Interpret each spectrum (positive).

{"spectrum": "F1", "chargeState": "1+", "selectedIonMz": 395.1823, "mzs": [70.066, 72.081, 86.097, 116.071, 120.081, 136.076, 166.086, 185.165, 198.091, 201.124, 234.113, 237.123, 341.150, 359.161], "intensities": [43, 80, 100, 25, 68, 27, 27, 53, 21, 25, 52, 46, 32, 27], "ann": ["C4H8N+", "C4H10N+", "C5H12N+", "C5H10NO2+", "", "C8H10NO+", "C9H12NO2+", "C10H21N2O+", "C13H12NO+", "C9H17N2O3+", "C13H16NO3+", "C12H17N2O3+", "C19H21N2O4+ (3 H2O lost)", "C19H23N2O5+ (2 H2O lost)"]}
-> Ion C19H27N2O7+, likely [M+H]+ of C19H26N2O7; structure open. Likely class: Carboxylic acids and derivatives. RT 122 s.

{"spectrum": "F2", "chargeState": "1+", "selectedIonMz": 502.2885, "mzs": [70.066, 72.081, 84.045, 84.081, 86.097, 102.055, 129.102, 132.102, 148.061, 197.129, 215.139, 242.150, 243.134, 261.144], "intensities": [16, 22, 10, 7, 100, 9, 8, 9, 9, 12, 21, 10, 37, 16], "ann": ["C4H8N+", "C4H10N+", "C4H6NO+", "C5H10N+", "C5H12N+", "C4H8NO2+", "C6H13N2O+", "C6H14NO2+", "C5H10NO4+", "C10H17N2O2+", "C10H19N2O3+", "C11H20N3O3+", "C11H19N2O4+", "C11H21N2O5+"]}
-> Ion formula probably C22H40N5O8+. RT 123 s.

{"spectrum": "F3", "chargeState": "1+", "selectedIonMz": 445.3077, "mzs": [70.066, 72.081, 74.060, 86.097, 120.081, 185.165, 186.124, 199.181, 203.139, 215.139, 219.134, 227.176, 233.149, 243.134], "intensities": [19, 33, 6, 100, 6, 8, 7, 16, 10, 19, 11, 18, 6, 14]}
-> Fragments with one fitting formula: 86.097 C5H12N+, 74.060 C3H8NO+, 72.081 C4H10N+, 70.066 C4H8N+. Often a marker: 86.097 (leucine or isoleucine immonium), 70.066 (proline immonium); isomers are possible. Candidate ion formulas, none certain: C26H41N2O4+ (93% of fragment height). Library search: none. RT 124 s.

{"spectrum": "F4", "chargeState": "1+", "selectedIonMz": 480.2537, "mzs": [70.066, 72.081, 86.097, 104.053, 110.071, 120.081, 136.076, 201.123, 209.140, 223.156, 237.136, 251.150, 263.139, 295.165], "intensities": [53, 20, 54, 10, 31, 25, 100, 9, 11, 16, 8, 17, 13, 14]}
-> Fragments with one fitting formula: 86.097 C5H12N+, 72.081 C4H10N+, 70.066 C4H8N+. Often a marker: 86.097 (leucine or isoleucine immonium), 70.066 (proline immonium); isomers are possible. Formula: undetermined. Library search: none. RT 125 s.

{"spectrum": "F5", "chargeState": "1+", "selectedIonMz": 399.2609, "mzs": [70.066, 72.081, 84.081, 86.097, 101.071, 120.081, 141.102, 143.118, 157.134, 169.097, 169.134, 215.139, 216.143, 229.155], "intensities": [100, 23, 10, 58, 8, 14, 10, 12, 10, 13, 10, 60, 7, 24], "ann": ["C4H8N+", "C4H10N+", "C5H10N+", "C5H12N+", "C4H9N2O+", "", "C7H13N2O+", "C7H15N2O+", "C8H17N2O+", "C8H13N2O2+", "C9H17N2O+", "C10H19N2O3+", "", "C11H21N2O3+"]}
-> Tentatively CCC(C)C(NC(=O)C1CCCN1C(=O)C(NC(=O)C(C)N)C(C)C)C(=O)O or a related isomer (C19H34N4O5, [M+H]+). Likely class: Polypeptides. RT 125 s.
Structure candidates for C19H34N4O5 [M+H]+, most likely first: CCC(C)C(NC(=O)C1CCCN1C(=O)C(NC(=O)C(C)N)C(C)C)C(=O)O, p=0.12; CCC(C)C(NC(=O)C1CCCN1C(=O)C(C)NC(=O)C(N)C(C)C)C(=O)O (in silico), p=0.04; something else, p=0.84

{"spectrum": "F6", "chargeState": "1+", "selectedIonMz": 503.2747, "mzs": [70.066, 72.081, 84.045, 86.097, 102.055, 132.102, 143.118, 171.113, 187.144, 197.129, 215.139, 229.155, 243.134, 261.144], "intensities": [30, 27, 9, 100, 8, 11, 13, 7, 10, 10, 23, 12, 30, 11], "ann": ["C4H8N+", "C4H10N+", "C4H6NO+", "C5H12N+", "C4H8NO2+", "C6H14NO2+", "C7H15N2O+", "C8H15N2O2+", "C9H19N2O2+", "C10H17N2O2+", "C10H19N2O3+", "C11H21N2O3+", "C11H19N2O4+", "C11H21N2O5+"]}
-> Ion formula probably C22H39N4O9+. RT 125 s.
Structure candidates for C22H38N4O9 [M+H]+, most likely first: CC(C)CC(N)C(=O)NC(CCC(=O)O)C(=O)NC(CCC(=O)O)C(=O)NC(CC(C)C)C(=O)O, p=0.07; CCC(C)C(NC(=O)C(CCC(=O)O)NC(=O)C(CCC(=O)O)NC(=O)C(N)CC(C)C)C(=O)O (in silico), p=0.03; something else, p=0.90

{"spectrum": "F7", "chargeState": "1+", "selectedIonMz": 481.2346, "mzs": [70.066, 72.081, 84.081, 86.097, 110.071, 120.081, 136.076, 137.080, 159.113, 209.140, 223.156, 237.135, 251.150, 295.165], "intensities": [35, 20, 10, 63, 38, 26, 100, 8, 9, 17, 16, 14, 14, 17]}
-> Fragments with one fitting formula: 86.097 C5H12N+, 84.081 C5H10N+, 72.081 C4H10N+, 70.066 C4H8N+. Often a marker: 86.097 (leucine or isoleucine immonium), 70.066 (proline immonium); isomers are possible. Formula: undetermined. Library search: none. RT 126 s.

{"spectrum": "F8", "chargeState": "1+", "selectedIonMz": 302.1495, "mzs": [70.065, 75.056, 86.097, 114.055, 116.071, 130.065, 132.081, 132.102, 143.118, 144.081, 159.092, 170.060, 171.113, 285.123], "intensities": [23, 16, 56, 18, 20, 10, 17, 14, 100, 13, 81, 21, 18, 39], "ann": ["C4H8N+", "C2H7N2O+", "C5H12N+", "C5H8NO2+", "C5H10NO2+", "C9H8N+", "C9H10N+", "C6H14NO2+", "C7H15N2O+", "C10H10N+", "C10H11N2+", "C11H8NO+", "C8H15N2O2+", "C16H17N2O3+ (NH3 lost)"]}
-> Likely trp-pro, NC(Cc1c[nH]c2ccccc12)C(=O)N1CCCC1C(=O)O or a close isomer (C16H19N3O3, [M+H]+). Likely class: Carboxylic acids and derivatives. RT 126 s.
Structure candidates for C16H19N3O3 [M+H]+, most likely first: trp-pro, NC(Cc1c[nH]c2ccccc12)C(=O)N1CCCC1C(=O)O, p=0.80; something else, p=0.20

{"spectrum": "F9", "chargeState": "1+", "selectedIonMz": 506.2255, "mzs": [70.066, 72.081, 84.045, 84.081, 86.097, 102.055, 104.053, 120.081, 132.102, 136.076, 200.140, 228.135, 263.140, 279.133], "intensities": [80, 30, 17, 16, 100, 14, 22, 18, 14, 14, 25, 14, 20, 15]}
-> Fragments with one fitting formula: 102.055 C4H8NO2+, 86.097 C5H12N+, 84.081 C5H10N+, 84.045 C4H6NO+, 72.081 C4H10N+, 70.066 C4H8N+. Often a marker: 86.097 (leucine or isoleucine immonium), 84.081 (lysine or pipecolate immonium), 84.045 (glutamate or glutamine fragment); isomers are possible. Formula: undetermined. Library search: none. RT 126 s.

{"spectrum": "F10", "chargeState": "1+", "selectedIonMz": 631.3404, "mzs": [60.045, 70.066, 72.081, 84.045, 86.097, 105.066, 143.118, 171.149, 181.061, 199.144, 215.139, 216.098, 285.124, 352.221], "intensities": [18, 41, 50, 14, 100, 26, 17, 29, 12, 27, 17, 56, 13, 30], "ann": ["C2H6NO+", "C4H8N+", "C4H10N+", "C4H6NO+", "C5H12N+", "C3H9N2O2+", "C7H15N2O+", "C9H19N2O+", "C8H9N2O3+", "C10H19N2O2+", "C10H19N2O3+", "", "C16H17N2O3+", ""]}
-> Ion formula probably C26H47N8O10+. RT 127 s.

{"spectrum": "F11", "chargeState": "1+", "selectedIonMz": 500.3117, "mzs": [70.066, 72.081, 84.045, 84.081, 86.097, 120.081, 136.076, 143.118, 171.113, 187.108, 215.139, 217.119, 229.155, 230.158], "intensities": [100, 29, 7, 10, 52, 14, 9, 11, 19, 9, 17, 22, 72, 8], "ann": ["C4H8N+", "C4H10N+", "C4H6NO+", "C5H10N+", "C5H12N+", "", "C8H10NO+", "C7H15N2O+", "C8H15N2O2+", "C8H15N2O3+", "C10H19N2O3+", "C9H17N2O4+", "C11H21N2O3+", ""]}
-> Ion C23H42N5O7+, likely [M+H]+ of C23H41N5O7; structure open. RT 128 s.

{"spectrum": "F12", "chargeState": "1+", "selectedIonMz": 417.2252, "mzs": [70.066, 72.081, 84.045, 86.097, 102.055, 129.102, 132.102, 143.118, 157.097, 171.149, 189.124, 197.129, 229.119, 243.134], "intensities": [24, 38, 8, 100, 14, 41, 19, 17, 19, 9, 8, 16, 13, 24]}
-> Fragments with one fitting formula: 157.097 C7H13N2O2+, 102.055 C4H8NO2+, 86.097 C5H12N+, 84.045 C4H6NO+, 72.081 C4H10N+, 70.066 C4H8N+. Often a marker: 86.097 (leucine or isoleucine immonium), 70.066 (proline immonium); isomers are possible. Formula: undetermined. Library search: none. RT 128 s.

{"spectrum": "F13", "chargeState": "1+", "selectedIonMz": 394.1973, "mzs": [70.066, 72.081, 84.045, 86.097, 102.055, 120.081, 136.076, 166.086, 201.124, 229.119, 229.153, 230.158, 231.113, 277.118], "intensities": [27, 100, 8, 38, 19, 23, 19, 19, 57, 39, 8, 8, 8, 14], "ann": ["C4H8N+", "C4H10N+", "C4H6NO+", "C5H12N+", "C4H8NO2+", "", "C8H10NO+", "C9H12NO2+", "C9H17N2O3+", "C10H17N2O4+", "", "", "C13H15N2O2+", "C14H17N2O4+"]}
-> Tentatively Val-Glu-Phe, CC(C)C(N)C(=O)NC(CCC(=O)O)C(=O)NC(Cc1ccccc1)C(=O)O or a related isomer (C19H27N3O6, [M+H]+). Likely class: Carboxylic acids and derivatives. RT 128 s.
Structure candidates for C19H27N3O6 [M+H]+, most likely first: Val-Glu-Phe, CC(C)C(N)C(=O)NC(CCC(=O)O)C(=O)NC(Cc1ccccc1)C(=O)O, p=0.69; something else, p=0.31

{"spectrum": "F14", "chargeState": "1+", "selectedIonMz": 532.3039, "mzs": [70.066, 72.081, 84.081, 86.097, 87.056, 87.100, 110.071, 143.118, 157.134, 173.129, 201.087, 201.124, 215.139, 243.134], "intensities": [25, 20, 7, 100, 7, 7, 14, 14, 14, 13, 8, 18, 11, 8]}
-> Fragments with one fitting formula: 157.134 C8H17N2O+, 87.056 C3H7N2O+, 86.097 C5H12N+, 84.081 C5H10N+, 72.081 C4H10N+, 70.066 C4H8N+. Often a marker: 86.097 (leucine or isoleucine immonium), 70.066 (proline immonium); isomers are possible. Formula: undetermined. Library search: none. RT 129 s.

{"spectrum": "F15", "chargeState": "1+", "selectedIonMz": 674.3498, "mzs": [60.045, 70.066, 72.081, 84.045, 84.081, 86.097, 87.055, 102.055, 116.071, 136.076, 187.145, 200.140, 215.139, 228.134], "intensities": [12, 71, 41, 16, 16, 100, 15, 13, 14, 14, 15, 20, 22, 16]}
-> Fragments with one fitting formula: 116.071 C5H10NO2+, 102.055 C4H8NO2+, 87.055 C3H7N2O+, 86.097 C5H12N+, 84.081 C5H10N+, 84.045 C4H6NO+, 72.081 C4H10N+, 70.066 C4H8N+, 60.045 C2H6NO+. Often a marker: 84.081 (lysine or pipecolate immonium), 84.045 (glutamate or glutamine fragment), 70.066 (proline immonium); isomers are possible. Formula: undetermined. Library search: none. RT 129 s.

{"spectrum": "F16", "chargeState": "1+", "selectedIonMz": 473.2733, "mzs": [70.065, 72.081, 84.081, 86.097, 87.055, 120.081, 143.118, 184.072, 195.040, 212.067, 229.093, 229.155, 230.077, 342.177], "intensities": [36, 22, 8, 100, 17, 7, 10, 17, 8, 20, 46, 10, 8, 14], "ann": ["C4H8N+", "C4H10N+", "C5H10N+", "C5H12N+", "C3H7N2O+", "", "C7H15N2O+", "C7H10N3O3+", "C8H7N2O4+", "C8H10N3O4+", "C8H13N4O4+", "C11H21N2O3+", "C8H12N3O5+", "C14H24N5O5+"]}
-> Ion C20H37N6O7+, likely [M+H]+ of C20H36N6O7; structure open. RT 129 s.

{"spectrum": "F17", "chargeState": "1+", "selectedIonMz": 408.2518, "mzs": [70.066, 72.081, 84.081, 86.097, 87.100, 110.071, 120.081, 129.102, 136.076, 156.077, 197.090, 199.181, 227.176, 296.158], "intensities": [20, 13, 7, 100, 6, 7, 17, 7, 7, 6, 4, 31, 10, 5], "ann": ["C4H8N+", "C4H10N+", "C5H10N+", "C5H12N+", "", "C5H8N3+", "", "C6H13N2O+", "C8H10NO+", "C6H10N3O2+", "", "C11H23N2O+", "C12H23N2O2+", ""]}
-> Tentatively Leu-Ile-Tyr, CCC(C)C(NC(=O)C(N)CC(C)C)C(=O)NC(Cc1ccc(O)cc1)C(=O)O or a related isomer (C21H33N3O5, [M+H]+). Likely class: Polypeptides. RT 130 s.
Structure candidates for C21H33N3O5 [M+H]+, most likely first: Leu-Ile-Tyr, CCC(C)C(NC(=O)C(N)CC(C)C)C(=O)NC(Cc1ccc(O)cc1)C(=O)O, p=0.05; Leu-Leu-Tyr, CC(C)CC(N)C(=O)NC(CC(C)C)C(=O)NC(Cc1ccc(O)cc1)C(=O)O, p=0.05; Ile-Ile-Tyr, CCC(C)C(N)C(=O)NC(C(=O)NC(Cc1ccc(O)cc1)C(=O)O)C(C)CC, p=0.03; Ile-Leu-Tyr, CCC(C)C(N)C(=O)NC(CC(C)C)C(=O)NC(Cc1ccc(O)cc1)C(=O)O, p=0.03; something else, p=0.84

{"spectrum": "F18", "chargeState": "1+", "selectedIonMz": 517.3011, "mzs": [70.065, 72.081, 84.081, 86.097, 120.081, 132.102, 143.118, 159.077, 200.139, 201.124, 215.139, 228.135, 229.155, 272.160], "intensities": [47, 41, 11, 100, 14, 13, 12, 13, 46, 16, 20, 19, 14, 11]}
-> Fragments with one fitting formula: 86.097 C5H12N+, 84.081 C5H10N+, 72.081 C4H10N+, 70.065 C4H8N+. Often a marker: 86.097 (leucine or isoleucine immonium), 70.065 (proline immonium); isomers are possible. Formula: undetermined. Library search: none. RT 130 s.

{"spectrum": "F19", "chargeState": "1+", "selectedIonMz": 380.1814, "mzs": [70.065, 72.081, 84.081, 86.097, 120.081, 155.043, 166.086, 187.108, 215.103, 217.098, 235.108, 263.102, 268.127, 317.175], "intensities": [22, 41, 11, 38, 100, 19, 13, 79, 14, 14, 16, 17, 39, 15], "ann": ["C4H8N+", "C4H10N+", "C5H10N+", "C5H12N+", "", "", "C9H12NO2+", "C8H15N2O3+", "C9H15N2O4+", "C12H13N2O2+", "C12H15N2O3+", "C13H15N2O4+", "", "C17H23N3O3+•"]}
-> Tentatively Asp-Val-Phe, CC(C)C(NC(=O)C(N)CC(=O)O)C(=O)NC(Cc1ccccc1)C(=O)O or a related isomer (C18H25N3O6, [M+H]+). Likely class: Polypeptides. RT 131 s.
Structure candidates for C18H25N3O6 [M+H]+, most likely first: Asp-Val-Phe, CC(C)C(NC(=O)C(N)CC(=O)O)C(=O)NC(Cc1ccccc1)C(=O)O, p=0.41; something else, p=0.59

{"spectrum": "F20", "chargeState": "1+", "selectedIonMz": 647.3297, "mzs": [70.066, 74.060, 86.097, 132.102, 143.118, 157.134, 171.113, 173.129, 187.144, 215.139, 217.082, 233.150, 245.077, 286.139], "intensities": [15, 14, 100, 18, 87, 13, 36, 15, 18, 16, 17, 20, 42, 21], "ann": ["C4H8N+", "C3H8NO+", "C5H12N+", "C6H14NO2+", "C7H15N2O+", "C8H17N2O+", "C8H15N2O2+", "C8H17N2O2+", "C9H19N2O2+", "C10H19N2O3+", "", "C10H21N2O4+", "C9H13N2O6+", "C12H20N3O5+"]}
-> Ion C27H47N6O12+, likely [M+H]+ of C27H46N6O12; structure open. RT 131 s.

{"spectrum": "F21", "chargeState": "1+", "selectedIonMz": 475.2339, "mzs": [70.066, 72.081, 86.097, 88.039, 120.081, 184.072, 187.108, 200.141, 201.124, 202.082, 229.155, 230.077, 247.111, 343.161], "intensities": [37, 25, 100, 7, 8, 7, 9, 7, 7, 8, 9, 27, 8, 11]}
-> Fragments with one fitting formula: 88.039 C3H6NO2+, 86.097 C5H12N+, 72.081 C4H10N+, 70.066 C4H8N+. Often a marker: 70.066 (proline immonium); isomers are possible. Formula: undetermined. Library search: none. RT 132 s.

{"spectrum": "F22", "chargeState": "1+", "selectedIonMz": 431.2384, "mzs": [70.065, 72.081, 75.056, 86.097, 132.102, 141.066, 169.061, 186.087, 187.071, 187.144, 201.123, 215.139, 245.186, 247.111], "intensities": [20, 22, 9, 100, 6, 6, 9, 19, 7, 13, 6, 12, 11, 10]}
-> Fragments with one fitting formula: 169.061 C7H9N2O3+, 141.066 C6H9N2O2+, 86.097 C5H12N+, 75.056 C2H7N2O+, 72.081 C4H10N+, 70.065 C4H8N+. Often a marker: 86.097 (leucine or isoleucine immonium), 70.065 (proline immonium); isomers are possible. Formula: undetermined. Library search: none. RT 132 s.

{"spectrum": "F23", "chargeState": "1+", "selectedIonMz": 571.3481, "mzs": [70.065, 72.081, 86.097, 120.081, 143.118, 145.097, 171.113, 173.092, 215.139, 229.155, 230.158, 242.150, 330.202, 343.198], "intensities": [78, 20, 31, 6, 32, 6, 39, 16, 7, 100, 11, 17, 7, 16], "ann": ["C4H8N+", "C4H10N+", "C5H12N+", "", "C7H15N2O+", "C6H13N2O2+", "C8H15N2O2+", "C7H13N2O3+", "C10H19N2O3+", "C11H21N2O3+", "", "C11H20N3O3+", "C15H28N3O5+", "C15H27N4O5+"]}
-> Ion C26H47N6O8+, likely [M+H]+ of C26H46N6O8; structure open. RT 133 s.

{"spectrum": "F24", "chargeState": "1+", "selectedIonMz": 593.3299, "mzs": [70.066, 72.081, 84.081, 86.097, 110.071, 116.071, 120.081, 132.102, 136.076, 157.134, 185.129, 229.155, 279.171, 593.328], "intensities": [54, 23, 10, 100, 10, 10, 66, 13, 15, 51, 45, 12, 15, 14], "ann": ["C4H8N+", "C4H10N+", "C5H10N+", "C5H12N+", "C5H8N3+", "C5H10NO2+", "", "C6H14NO2+", "C8H10NO+", "C8H17N2O+", "C9H17N2O2+", "C11H21N2O3+", "C15H23N2O3+", "C26H46N6NaO8+ precursor"]}
-> Ion formula probably C26H46N6NaO8+. Another ion of the same compound would help confirm this. RT 133 s.

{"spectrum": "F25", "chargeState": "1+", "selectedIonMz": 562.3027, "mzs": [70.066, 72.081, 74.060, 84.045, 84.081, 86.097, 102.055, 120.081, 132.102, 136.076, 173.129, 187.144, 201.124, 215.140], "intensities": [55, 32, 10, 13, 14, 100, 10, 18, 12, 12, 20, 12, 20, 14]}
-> Fragments with one fitting formula: 102.055 C4H8NO2+, 86.097 C5H12N+, 84.081 C5H10N+, 84.045 C4H6NO+, 74.060 C3H8NO+, 72.081 C4H10N+, 70.066 C4H8N+. Often a marker: 86.097 (leucine or isoleucine immonium), 70.066 (proline immonium); isomers are possible. Formula: undetermined. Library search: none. RT 134 s.

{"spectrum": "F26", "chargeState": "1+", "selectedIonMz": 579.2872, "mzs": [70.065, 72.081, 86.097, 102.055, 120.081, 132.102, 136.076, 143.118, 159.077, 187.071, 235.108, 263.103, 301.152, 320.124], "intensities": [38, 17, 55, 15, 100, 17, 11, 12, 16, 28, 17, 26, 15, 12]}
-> Fragments with one fitting formula: 102.055 C4H8NO2+, 86.097 C5H12N+, 72.081 C4H10N+, 70.065 C4H8N+. Often a marker: 86.097 (leucine or isoleucine immonium), 70.065 (proline immonium); isomers are possible. Candidate ion formulas, none certain: C24H43N4O12+ (96% of fragment height). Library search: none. RT 135 s.

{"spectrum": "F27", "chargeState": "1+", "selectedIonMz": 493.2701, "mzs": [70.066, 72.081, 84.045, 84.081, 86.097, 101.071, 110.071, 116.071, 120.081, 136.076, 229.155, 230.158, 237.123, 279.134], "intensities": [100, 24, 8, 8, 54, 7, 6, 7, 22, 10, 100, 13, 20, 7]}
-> Fragments with one fitting formula: 116.071 C5H10NO2+, 101.071 C4H9N2O+, 86.097 C5H12N+, 84.081 C5H10N+, 84.045 C4H6NO+, 72.081 C4H10N+, 70.066 C4H8N+. Often a marker: 86.097 (leucine or isoleucine immonium), 70.066 (proline immonium); isomers are possible. Candidate ion formulas, none certain: C29H37N2O5+ (89% of fragment height). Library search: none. RT 135 s.

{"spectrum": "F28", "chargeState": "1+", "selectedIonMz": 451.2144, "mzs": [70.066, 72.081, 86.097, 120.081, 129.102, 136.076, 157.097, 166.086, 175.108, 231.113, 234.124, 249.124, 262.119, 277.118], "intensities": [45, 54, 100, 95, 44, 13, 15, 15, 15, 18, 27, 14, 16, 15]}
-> Fragments with one fitting formula: 86.097 C5H12N+, 72.081 C4H10N+, 70.066 C4H8N+. Often a marker: 86.097 (leucine or isoleucine immonium), 70.066 (proline immonium); isomers are possible. Formula: undetermined. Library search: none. RT 135 s.

{"spectrum": "F29", "chargeState": "1+", "selectedIonMz": 575.3046, "mzs": [60.045, 70.066, 72.081, 74.060, 84.045, 86.097, 132.102, 171.113, 173.129, 187.144, 189.087, 201.124, 215.139, 217.082], "intensities": [7, 27, 13, 8, 7, 100, 14, 8, 11, 9, 7, 14, 10, 9], "ann": ["C2H6NO+", "C4H8N+", "C4H10N+", "C3H8NO+", "C4H6NO+", "C5H12N+", "C6H14NO2+", "C8H15N2O2+", "C8H17N2O2+", "C9H19N2O2+", "C7H13N2O4+", "C9H17N2O3+", "C10H19N2O3+", ""]}
-> Ion formula probably C24H43N6O10+. Another ion of the same compound would help confirm this. RT 136 s.

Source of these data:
Sample origin: Mus musculus
Acquired on: QExactive
Sample metadata: material: feces; strain: DBA/2J; time: 2 weeks
Data set: Mouse Paroxetine administration
Accession: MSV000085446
